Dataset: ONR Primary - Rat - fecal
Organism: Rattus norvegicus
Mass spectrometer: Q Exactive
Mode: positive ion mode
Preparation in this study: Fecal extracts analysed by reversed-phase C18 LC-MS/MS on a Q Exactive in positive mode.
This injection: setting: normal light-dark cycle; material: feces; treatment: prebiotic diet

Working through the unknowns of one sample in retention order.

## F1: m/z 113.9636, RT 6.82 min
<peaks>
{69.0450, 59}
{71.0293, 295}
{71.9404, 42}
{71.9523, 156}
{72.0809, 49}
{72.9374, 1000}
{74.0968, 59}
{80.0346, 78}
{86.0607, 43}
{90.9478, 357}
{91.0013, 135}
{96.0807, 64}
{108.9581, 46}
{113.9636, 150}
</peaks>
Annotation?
Probably not a sample metabolite as such: iron adduct ion, FeC2H4NO+.

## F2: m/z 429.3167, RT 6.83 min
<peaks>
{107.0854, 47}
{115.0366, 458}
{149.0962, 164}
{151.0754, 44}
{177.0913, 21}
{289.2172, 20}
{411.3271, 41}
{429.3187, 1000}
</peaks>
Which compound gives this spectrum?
Ion formula probably C22H46NaO6+. This scan alone may not settle the call.
Peaks: 107.0854: C8H11+ | 115.0366: C3H8NaO3+ | 149.0962: C10H13O+ | 151.0754: C9H11O2+ | 429.3187: C22H46NaO6+ (precursor)

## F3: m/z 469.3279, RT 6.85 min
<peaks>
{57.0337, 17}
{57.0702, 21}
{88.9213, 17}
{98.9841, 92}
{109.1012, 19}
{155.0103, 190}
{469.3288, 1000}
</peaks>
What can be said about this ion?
Small ions: 109.1012 C8H13+, 57.0702 C4H9+, 57.0337 C3H5O+. Formula candidates: C23H50O7P+ (score 0.38, explains 90%). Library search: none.

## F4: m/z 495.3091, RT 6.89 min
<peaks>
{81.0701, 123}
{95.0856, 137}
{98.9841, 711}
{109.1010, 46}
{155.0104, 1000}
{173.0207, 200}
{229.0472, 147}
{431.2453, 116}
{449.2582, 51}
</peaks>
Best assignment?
C24H48O8P+; most likely C24H47O8P as [M+H]+. No structure assigned. Likely class: Glycerophospholipids.
Peaks: 81.0701: C6H9+ | 95.0856: C7H11+ | 98.9841: H4O4P+ | 109.1010: C8H13+ | 155.0104: C3H8O5P+ | 173.0207: C3H10O6P+ | 229.0472: C6H14O7P+

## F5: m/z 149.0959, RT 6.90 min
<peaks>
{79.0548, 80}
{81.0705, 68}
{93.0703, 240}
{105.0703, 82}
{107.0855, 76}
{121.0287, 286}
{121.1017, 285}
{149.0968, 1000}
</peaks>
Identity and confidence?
The ion is C10H13O+.
Possible structures for C10H12O [M+H]+ (probability): Mesitaldehyde, Cc1cc(C)c(C=O)c(C)c1 (0.09) | Cuminaldehyde, CC(C)c1ccc(C=O)cc1 (0.03) | 2,4,5-trimethylbenzaldehyde, Cc1cc(C)c(C=O)cc1C (0.03) | something else (0.85)
Peaks: 79.0548: C6H7+ (C4H6O lost) | 81.0705: C6H9+ (C4H4O lost) | 93.0703: C7H9+ (C3H4O lost) | 105.0703: C8H9+ (C2H4O lost) | 107.0855: C8H11+ (C2H2O lost) | 121.1017: C9H13+ (CO lost) | 149.0968: C10H13O+ (precursor)

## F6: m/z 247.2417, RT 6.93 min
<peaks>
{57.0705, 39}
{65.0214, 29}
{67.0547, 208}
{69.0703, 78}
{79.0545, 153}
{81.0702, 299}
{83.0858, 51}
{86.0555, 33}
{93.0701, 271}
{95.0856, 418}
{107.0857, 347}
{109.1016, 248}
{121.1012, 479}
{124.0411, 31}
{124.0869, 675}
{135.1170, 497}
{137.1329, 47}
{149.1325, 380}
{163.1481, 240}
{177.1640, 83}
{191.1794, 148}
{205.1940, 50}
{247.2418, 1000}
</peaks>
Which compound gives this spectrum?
The ion is C18H31+.
Peaks: 57.0705: C4H9+ | 67.0547: C5H7+ | 69.0703: C5H9+ | 79.0545: C6H7+ | 81.0702: C6H9+ | 83.0858: C6H11+ | 93.0701: C7H9+ | 95.0856: C7H11+ | 107.0857: C8H11+ | 109.1016: C8H13+ | 121.1012: C9H13+ | 135.1170: C10H15+ | 137.1329: C10H17+ | 149.1325: C11H17+ (C7H14 lost) | 163.1481: C12H19+ (C6H12 lost) | 177.1640: C13H21+ (C5H10 lost) | 191.1794: C14H23+ (C4H8 lost) | 247.2418: C18H31+ (precursor)

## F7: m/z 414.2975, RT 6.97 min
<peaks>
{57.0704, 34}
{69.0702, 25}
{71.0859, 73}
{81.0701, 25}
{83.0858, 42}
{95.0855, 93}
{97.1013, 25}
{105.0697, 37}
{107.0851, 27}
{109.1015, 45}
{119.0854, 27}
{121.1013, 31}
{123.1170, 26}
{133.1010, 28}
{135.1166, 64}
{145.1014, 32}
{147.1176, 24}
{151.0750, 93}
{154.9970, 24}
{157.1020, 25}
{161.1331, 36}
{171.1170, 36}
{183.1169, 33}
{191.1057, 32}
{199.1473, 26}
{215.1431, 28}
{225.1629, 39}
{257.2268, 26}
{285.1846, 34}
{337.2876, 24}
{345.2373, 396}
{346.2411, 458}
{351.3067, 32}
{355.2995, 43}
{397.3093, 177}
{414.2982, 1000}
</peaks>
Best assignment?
The ion is C24H41NNaO3+. Another ion of the same compound would help confirm this.

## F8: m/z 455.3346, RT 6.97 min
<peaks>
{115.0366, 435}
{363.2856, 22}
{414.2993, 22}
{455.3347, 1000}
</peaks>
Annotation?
The ion is C24H48NaO6+. This scan alone may not settle the call.
Peaks: 115.0366: C3H8NaO3+ | 455.3347: C24H48NaO6+ (precursor)

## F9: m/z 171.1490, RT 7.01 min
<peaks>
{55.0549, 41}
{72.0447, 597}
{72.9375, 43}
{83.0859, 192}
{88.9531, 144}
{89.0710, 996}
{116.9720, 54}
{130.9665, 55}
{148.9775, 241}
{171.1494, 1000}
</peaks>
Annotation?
[M+H]+ of C9H18N2O; best candidate, uncertain: 3-Cyclohexyl-1,1-dimethylurea, CN(C)C(=O)NC1CCCCC1.
Possible structures for C9H18N2O [M+H]+ (probability): 3-Cyclohexyl-1,1-dimethylurea, CN(C)C(=O)NC1CCCCC1 (0.58) | something else (0.42)
Peaks: 55.0549: C4H7+ | 72.0447: C3H6NO+ (C6H13N lost) | 83.0859: C6H11+ (C3H8N2O lost) | 89.0710: C3H9N2O+ (C6H10 lost) | 171.1494: C9H19N2O+ (precursor)

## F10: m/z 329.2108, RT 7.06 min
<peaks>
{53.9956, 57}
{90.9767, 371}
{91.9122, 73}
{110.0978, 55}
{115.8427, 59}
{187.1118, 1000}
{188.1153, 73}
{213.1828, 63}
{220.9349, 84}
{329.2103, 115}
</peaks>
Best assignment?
C21H29O3+; most likely C21H28O3 as [M+H]+. No structure assigned. This scan alone may not settle the call.
Possible structures for C21H28O3 [M+H]+ (probability): methyl 7-oxodehydroabietate, COC(=O)C1(C)CCCC2(C)c3ccc(C(C)C)cc3C(=O)CC12 (0.44) | COC(=O)C1(C)CCCC2(C)c3cc(O)c(C(C)C)cc3C=CC12 (0.09) | C=C(C)c1cc(O)cc2c1CCC1C(C)(C(=O)OC)CCCC21C (0.08) | something else (0.39)
Peaks: 187.1118: C13H15O+ | 329.2103: C21H29O3+ (precursor)

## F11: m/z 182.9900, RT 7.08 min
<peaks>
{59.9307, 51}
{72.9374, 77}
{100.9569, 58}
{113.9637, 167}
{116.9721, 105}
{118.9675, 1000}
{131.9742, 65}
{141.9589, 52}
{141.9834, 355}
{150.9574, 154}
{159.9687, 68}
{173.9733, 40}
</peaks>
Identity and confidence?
Likely inorganic or metal-containing ion.

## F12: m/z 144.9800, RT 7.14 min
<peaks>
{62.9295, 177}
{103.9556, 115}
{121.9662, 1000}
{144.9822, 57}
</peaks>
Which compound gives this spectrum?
Likely inorganic or metal-containing ion. This scan alone may not settle the call.

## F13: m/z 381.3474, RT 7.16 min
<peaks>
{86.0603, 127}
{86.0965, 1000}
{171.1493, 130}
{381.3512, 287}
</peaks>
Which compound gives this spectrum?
Ion formula probably C23H45N2O2+.
Peaks: 86.0603: C4H8NO+ | 86.0965: C5H12N+ | 171.1493: C9H19N2O+ | 381.3512: C23H45N2O2+ (precursor)

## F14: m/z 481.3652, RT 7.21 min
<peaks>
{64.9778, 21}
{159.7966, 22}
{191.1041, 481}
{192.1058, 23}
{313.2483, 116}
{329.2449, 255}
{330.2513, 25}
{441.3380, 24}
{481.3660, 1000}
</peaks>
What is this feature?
C30H50NaO3+; most likely C30H50O3 as [M+Na]+. No structure assigned.
Peaks: 191.1041: C10H16NaO2+ | 329.2449: C20H34NaO2+ | 481.3660: C30H50NaO3+ (precursor)

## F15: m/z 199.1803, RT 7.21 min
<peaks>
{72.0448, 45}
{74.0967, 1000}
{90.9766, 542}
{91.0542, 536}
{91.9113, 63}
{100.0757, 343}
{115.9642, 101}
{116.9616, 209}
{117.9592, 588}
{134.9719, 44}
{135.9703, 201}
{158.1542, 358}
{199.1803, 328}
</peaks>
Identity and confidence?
Ion formula probably C11H23N2O+.
Peaks: 72.0448: C3H6NO+ | 74.0967: C4H12N+ | 91.0542: C7H7+ | 100.0757: C5H10NO+ (C6H13N lost) | 158.1542: C9H20NO+ (C2H3N lost) | 199.1803: C11H23N2O+ (precursor)

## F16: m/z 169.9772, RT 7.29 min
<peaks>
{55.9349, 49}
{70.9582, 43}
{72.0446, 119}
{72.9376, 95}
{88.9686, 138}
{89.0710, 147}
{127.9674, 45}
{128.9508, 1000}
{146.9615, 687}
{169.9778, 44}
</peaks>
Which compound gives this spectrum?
Likely inorganic or metal-containing ion.
